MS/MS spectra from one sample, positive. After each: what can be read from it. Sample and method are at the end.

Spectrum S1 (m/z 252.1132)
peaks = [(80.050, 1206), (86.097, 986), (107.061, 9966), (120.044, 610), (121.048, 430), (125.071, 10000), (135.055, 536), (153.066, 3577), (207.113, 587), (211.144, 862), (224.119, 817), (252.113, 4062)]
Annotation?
C15H14N3O+; most likely C15H13N3O as [M+H]+. No structure assigned. Confidence 0.81. Retention time: 173 s.
Fragment ions: 252.113 precursor | 224.119 C14H14N3+ (loss of CO) | 135.055 C7H7N2O+ (loss of C8H7N) | 125.071 C6H9N2O+ (loss of C9H5N) | 120.044 C7H6NO+ (loss of C8H8N2) | 107.061 C6H7N2+ (loss of C9H7NO) | 80.050 C5H6N+ (loss of C10H8N2O)

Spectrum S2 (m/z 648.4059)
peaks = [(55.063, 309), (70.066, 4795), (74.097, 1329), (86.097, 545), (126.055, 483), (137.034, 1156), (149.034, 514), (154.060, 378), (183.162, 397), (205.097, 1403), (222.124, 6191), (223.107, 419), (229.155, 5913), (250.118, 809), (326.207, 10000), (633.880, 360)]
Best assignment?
Small ions: 137.034 C6H5N2O2+, 86.097 C5H12N+, 74.097 C4H12N+, 70.066 C4H8N+. No formula scored well. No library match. Retention time: 173 s.

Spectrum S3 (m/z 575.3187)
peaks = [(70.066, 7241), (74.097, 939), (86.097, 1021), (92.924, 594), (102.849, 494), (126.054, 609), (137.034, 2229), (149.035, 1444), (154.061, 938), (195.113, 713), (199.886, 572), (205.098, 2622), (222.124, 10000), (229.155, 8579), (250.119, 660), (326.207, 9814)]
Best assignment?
Best ion formula, uncertain: C28H43N6O7+. Confidence 0.68. Retention time: 174 s.
Fragment ions: 326.207 C16H28N3O4+ | 250.119 C12H16N3O3+ | 229.155 C11H21N2O3+ | 222.124 C11H16N3O2+ | 205.098 C11H13N2O2+ | 195.113 C10H15N2O2+ | 154.061 C6H8N3O2+ | 149.035 C7H5N2O2+ | 137.034 C6H5N2O2+ | 126.054 C6H8NO2+ | 86.097 C5H12N+ | 74.097 C4H12N+ | 70.066 C4H8N+

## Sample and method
Sample origin: Bacillus subtilis
Sample: treatment: untreated control
Data set: ChemProp2-Xenobiotic Metabolism
Tags: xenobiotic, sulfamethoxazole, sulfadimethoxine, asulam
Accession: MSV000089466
